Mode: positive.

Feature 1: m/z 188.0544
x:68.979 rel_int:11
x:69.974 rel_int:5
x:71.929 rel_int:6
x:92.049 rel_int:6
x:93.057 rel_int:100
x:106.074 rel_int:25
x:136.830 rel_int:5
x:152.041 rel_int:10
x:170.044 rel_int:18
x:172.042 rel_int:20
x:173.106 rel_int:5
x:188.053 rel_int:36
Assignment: Neutral losses: H2O to 170.044. Tentative formulas, best first: C7H10NO5+, score 0.71; C11H10NS+, score 0.21. If right, neutral C7H9NO5, [M+H]+. If C7H10NO5+: assigned ions: 170.044 C7H8NO4+, 92.049 C6H6N+. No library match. It comes off at 11.6 min.

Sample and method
Species: Canis lupus familiaris
Method: LC-QTOF CSH column, positive mode, MS/MS
Material: colon contents (pooled)
Title: Metabolomics Workbench ST000328 - GNPS - Primary metabolites at different points along dog gastrointestinal tract (CSH chromatography)
